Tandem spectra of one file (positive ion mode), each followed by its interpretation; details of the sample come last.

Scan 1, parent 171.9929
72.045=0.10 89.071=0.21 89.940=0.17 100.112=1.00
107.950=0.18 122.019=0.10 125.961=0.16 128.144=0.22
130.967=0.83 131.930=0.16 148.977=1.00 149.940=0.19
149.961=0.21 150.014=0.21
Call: Likely inorganic or metal-containing ion. tR 0.1 min.

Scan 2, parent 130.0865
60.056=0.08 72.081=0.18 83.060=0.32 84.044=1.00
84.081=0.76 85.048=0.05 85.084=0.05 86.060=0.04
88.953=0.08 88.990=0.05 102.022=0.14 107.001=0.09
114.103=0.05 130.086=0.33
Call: Likely formula C6H11NO2 ([M+H]+, ion C6H12NO2+). A better scan would help confirm this. tR 0.2 min.
Structure candidates for C6H11NO2 [M+H]+, most likely first: 2-iminohexanoic acid, CCCCC(=N)C(=O)O, p=0.08; 2-imino-3-methylpentanoic acid, CCC(C)C(=N)C(=O)O, p=0.06; something else, p=0.86
Peak formulas, by exact mass: 72.081 C4H10N+ (loss of C2H2O2); 84.044 C4H6NO+ (loss of C2H6O); 84.081 C5H10N+ (loss of CH2O2); 86.060 C4H8NO+ (loss of C2H4O); 130.086 precursor

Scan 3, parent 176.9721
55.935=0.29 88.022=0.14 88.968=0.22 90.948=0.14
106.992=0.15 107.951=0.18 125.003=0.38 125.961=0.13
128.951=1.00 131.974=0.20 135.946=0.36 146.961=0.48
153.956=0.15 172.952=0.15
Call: Likely inorganic or metal-containing ion. tR 0.1 min.

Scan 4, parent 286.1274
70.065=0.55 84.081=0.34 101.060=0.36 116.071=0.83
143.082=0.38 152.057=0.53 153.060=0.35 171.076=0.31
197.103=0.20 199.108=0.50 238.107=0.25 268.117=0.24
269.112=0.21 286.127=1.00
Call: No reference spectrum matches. Candidate ion formulas, none certain: C12H17N5NaO2+, score 0.11. Losses from the precursor: H2O to 268.117. Small ions: 143.082 C6H11N2O2+, 116.071 C5H10NO2+, 101.060 C5H9O2+, 84.081 C5H10N+, 70.065 C4H8N+. Often a marker: 84.081 (lysine or pipecolate immonium), 70.065 (proline immonium); isomers are possible. tR 0.3 min.

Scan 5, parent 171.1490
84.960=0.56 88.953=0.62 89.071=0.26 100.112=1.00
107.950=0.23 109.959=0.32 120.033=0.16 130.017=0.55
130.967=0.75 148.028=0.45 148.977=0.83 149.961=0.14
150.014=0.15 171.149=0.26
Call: Tentative composition C9H19N2O+. Some main peaks are unassigned, so the spectrum may be mixed. tR 0.2 min.

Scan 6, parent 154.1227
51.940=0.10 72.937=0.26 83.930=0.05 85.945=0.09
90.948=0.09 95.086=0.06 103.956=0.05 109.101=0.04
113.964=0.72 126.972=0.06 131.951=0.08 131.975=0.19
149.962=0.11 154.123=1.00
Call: Likely inorganic or metal-containing ion. tR 0.1 min.

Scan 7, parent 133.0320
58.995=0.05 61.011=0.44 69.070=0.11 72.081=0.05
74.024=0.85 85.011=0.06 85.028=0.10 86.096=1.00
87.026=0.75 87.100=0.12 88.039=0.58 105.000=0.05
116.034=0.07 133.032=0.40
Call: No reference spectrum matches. Formula: undetermined. Losses from the precursor: CH2O2 to 87.026, CH4S to 85.028. Small ions: 85.028 C4H5O2+, 69.070 C5H9+. tR 0.3 min.

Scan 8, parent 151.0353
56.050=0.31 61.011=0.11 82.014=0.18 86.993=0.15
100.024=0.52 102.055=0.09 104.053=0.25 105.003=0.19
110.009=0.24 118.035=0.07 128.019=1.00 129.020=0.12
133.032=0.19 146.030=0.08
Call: Probably not a sample metabolite as such: magnesium adduct ion, MgC5H7N2O2+. A better scan would help confirm this. tR 0.2 min.

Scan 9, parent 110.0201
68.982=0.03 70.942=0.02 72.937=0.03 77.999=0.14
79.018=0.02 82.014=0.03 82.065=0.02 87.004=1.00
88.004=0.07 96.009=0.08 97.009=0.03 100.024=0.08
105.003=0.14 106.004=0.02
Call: Probably not a sample metabolite as such: magnesium adduct ion, MgC2H4N3O+. tR 0.1 min.

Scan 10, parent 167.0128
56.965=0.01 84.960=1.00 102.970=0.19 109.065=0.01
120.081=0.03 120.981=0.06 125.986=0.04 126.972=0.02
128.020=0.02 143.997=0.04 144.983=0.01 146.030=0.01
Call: Likely inorganic or metal-containing ion. tR 0.1 min.

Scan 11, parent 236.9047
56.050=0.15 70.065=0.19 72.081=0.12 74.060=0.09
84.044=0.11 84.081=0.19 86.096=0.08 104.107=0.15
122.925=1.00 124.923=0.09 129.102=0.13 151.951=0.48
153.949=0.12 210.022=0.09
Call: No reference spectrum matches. Formula: undetermined. tR 0.2 min.

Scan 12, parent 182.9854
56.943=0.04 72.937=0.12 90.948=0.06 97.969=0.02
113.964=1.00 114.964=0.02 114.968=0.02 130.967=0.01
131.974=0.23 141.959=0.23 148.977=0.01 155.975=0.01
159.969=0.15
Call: Likely inorganic or metal-containing ion. tR 0.1 min.

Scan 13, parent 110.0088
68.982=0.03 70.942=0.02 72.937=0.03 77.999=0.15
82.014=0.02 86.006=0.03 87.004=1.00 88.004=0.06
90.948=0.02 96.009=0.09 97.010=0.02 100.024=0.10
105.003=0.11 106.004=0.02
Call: Probably not a sample metabolite as such: magnesium adduct ion, MgC3H4NO2+. tR 0.1 min.

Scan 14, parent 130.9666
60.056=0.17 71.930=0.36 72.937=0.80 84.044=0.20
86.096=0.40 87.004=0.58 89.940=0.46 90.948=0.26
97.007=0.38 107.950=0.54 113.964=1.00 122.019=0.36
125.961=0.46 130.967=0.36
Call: Probably not a sample metabolite as such: iron adduct ion, FeC2H5NO2+. tR 0.1 min.

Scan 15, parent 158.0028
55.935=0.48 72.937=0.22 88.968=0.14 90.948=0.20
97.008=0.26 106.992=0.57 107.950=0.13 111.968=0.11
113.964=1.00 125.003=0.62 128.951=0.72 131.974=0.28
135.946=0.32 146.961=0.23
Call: Likely inorganic or metal-containing ion. tR 0.1 min.

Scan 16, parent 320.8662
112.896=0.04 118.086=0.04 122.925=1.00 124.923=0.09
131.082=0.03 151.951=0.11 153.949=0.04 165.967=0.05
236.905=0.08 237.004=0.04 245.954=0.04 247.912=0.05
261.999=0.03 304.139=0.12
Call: Likely inorganic or metal-containing ion. tR 0.2 min.

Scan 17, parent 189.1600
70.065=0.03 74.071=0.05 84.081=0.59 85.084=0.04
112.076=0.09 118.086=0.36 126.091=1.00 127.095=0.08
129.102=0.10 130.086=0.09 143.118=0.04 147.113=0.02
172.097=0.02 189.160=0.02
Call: Tentative composition C9H21N2O2+. A better scan would help confirm this. tR 0.2 min.
Peak formulas, by exact mass: 84.081 C5H10N+; 112.076 C6H10NO+ (loss of C3H11NO); 118.086 C5H12NO2+ (loss of C4H9N); 126.091 C7H12NO+ (loss of C2H9NO); 129.102 C6H13N2O+ (loss of C3H8O); 130.086 C6H12NO2+ (loss of C3H9N); 143.118 C7H15N2O+ (loss of C2H6O); 189.160 precursor

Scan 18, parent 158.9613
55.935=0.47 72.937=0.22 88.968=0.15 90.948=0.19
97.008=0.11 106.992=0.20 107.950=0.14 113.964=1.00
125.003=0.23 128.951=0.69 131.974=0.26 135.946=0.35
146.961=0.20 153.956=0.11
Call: Likely inorganic or metal-containing ion. tR 0.1 min.

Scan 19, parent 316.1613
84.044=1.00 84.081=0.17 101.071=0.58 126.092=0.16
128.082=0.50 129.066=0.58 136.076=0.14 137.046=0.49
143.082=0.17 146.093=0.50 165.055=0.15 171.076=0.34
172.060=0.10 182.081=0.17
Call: [M+H]+ of C12H21N5O5; a weak lead is N2-Acetyl-glutaminyl-glutamamide, CC(=O)NC(CCC(N)=O)C(=O)NC(CCC(N)=O)C(N)=O or something close to it. Class: Carboxylic acids and derivatives. tR 0.3 min.
Structure candidates for C12H21N5O5 [M+H]+, most likely first: N2-Acetyl-glutaminyl-glutamamide, CC(=O)NC(CCC(N)=O)C(=O)NC(CCC(N)=O)C(N)=O, p=0.59; something else, p=0.41
Peak formulas, by exact mass: 84.044 C4H6NO+; 84.081 C5H10N+; 101.071 C4H9N2O+; 126.092 C7H12NO+; 128.082 C5H10N3O+; 129.066 C5H9N2O2+; 136.076 C8H10NO+; 137.046 C5H5N4O+; 143.082 C6H11N2O2+; 146.093 C5H12N3O2+; 165.055 C9H9O3+; 171.076 C7H11N2O3+; 172.060 C7H10NO4+; 182.081 C9H12NO3+

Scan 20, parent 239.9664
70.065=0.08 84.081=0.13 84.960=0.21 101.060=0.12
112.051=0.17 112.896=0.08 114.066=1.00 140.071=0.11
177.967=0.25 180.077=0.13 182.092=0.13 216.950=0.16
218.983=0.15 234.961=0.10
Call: Likely inorganic or metal-containing ion. A better scan would help confirm this. tR 0.2 min.

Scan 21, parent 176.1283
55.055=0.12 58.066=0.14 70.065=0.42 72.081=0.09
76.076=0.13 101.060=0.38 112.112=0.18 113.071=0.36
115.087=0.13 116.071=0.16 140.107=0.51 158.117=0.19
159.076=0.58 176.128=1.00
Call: Likely formula C8H17NO3 ([M+H]+, ion C8H18NO3+). tR 0.3 min.
Structure candidates for C8H17NO3 [M+H]+, most likely first: 5-(2-hydroxypropylamino)pentanoic acid, CC(O)CNCCCCC(=O)O, p=0.24; 5-(3-hydroxypropylamino)pentanoic acid, O=C(O)CCCCNCCCO, p=0.04; something else, p=0.72
Peak formulas, by exact mass: 55.055 C4H7+; 58.066 C3H8N+; 70.065 C4H8N+; 72.081 C4H10N+; 76.076 C3H10NO+; 101.060 C5H9O2+ (loss of C3H9NO); 112.112 C7H14N+ (loss of CH2O2 + H2O); 116.071 C5H10NO2+ (loss of C3H8O); 140.107 C8H14NO+ (loss of 2 H2O); 158.117 C8H16NO2+ (loss of H2O); 176.128 precursor

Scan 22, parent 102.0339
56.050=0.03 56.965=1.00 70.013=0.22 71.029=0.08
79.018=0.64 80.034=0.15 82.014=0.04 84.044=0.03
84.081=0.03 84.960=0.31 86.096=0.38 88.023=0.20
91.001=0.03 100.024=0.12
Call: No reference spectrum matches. Formula: undetermined. tR 0.2 min.

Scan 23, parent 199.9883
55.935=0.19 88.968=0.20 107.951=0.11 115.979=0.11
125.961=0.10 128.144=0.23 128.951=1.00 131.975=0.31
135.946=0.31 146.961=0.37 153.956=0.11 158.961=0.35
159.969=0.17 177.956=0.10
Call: Likely inorganic or metal-containing ion. tR 0.1 min.

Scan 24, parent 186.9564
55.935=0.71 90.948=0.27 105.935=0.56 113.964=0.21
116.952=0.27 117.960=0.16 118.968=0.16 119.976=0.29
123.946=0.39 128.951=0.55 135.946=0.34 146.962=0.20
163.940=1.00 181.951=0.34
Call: Likely inorganic or metal-containing ion. tR 0.1 min.

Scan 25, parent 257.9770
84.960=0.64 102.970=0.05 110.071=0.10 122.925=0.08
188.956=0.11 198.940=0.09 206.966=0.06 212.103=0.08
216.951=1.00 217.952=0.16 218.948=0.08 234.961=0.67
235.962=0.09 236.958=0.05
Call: Likely inorganic or metal-containing ion. tR 0.2 min.

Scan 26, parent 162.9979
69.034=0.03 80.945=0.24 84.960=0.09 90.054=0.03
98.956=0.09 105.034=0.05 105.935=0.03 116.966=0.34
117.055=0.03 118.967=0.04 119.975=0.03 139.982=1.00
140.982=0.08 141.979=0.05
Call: Likely inorganic or metal-containing ion. tR 0.1 min.

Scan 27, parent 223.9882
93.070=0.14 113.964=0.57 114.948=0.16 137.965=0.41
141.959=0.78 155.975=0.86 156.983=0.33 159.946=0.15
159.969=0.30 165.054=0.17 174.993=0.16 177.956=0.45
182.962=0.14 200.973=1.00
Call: Likely inorganic or metal-containing ion. tR 0.1 min.

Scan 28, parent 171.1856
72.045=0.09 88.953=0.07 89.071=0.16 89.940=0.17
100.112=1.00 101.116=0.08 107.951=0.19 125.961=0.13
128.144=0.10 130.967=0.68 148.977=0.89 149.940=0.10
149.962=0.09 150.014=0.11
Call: Likely formula C10H22N2 ([M+H]+, ion C10H23N2+). Some main peaks are unassigned, so the spectrum may be mixed. tR 0.1 min.

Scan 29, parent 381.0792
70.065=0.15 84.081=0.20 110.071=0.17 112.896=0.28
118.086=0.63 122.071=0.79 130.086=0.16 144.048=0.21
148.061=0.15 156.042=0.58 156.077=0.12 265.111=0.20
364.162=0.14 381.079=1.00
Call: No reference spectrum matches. Formula: undetermined. Small ions: 156.077 C6H10N3O2+, 148.061 C5H10NO4+, 130.086 C6H12NO2+, 122.071 C6H8N3+, 118.086 C5H12NO2+, 110.071 C5H8N3+, 84.081 C5H10N+, 70.065 C4H8N+. Often a marker: 110.071 (histidine immonium), 84.081 (lysine or pipecolate immonium), 70.065 (proline immonium); isomers are possible. tR 0.3 min.

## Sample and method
Source: Homo sapiens
Acquired on: Q Exactive
Sample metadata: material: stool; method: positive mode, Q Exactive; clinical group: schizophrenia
Data set: Schizophrenia and aging study
Accession: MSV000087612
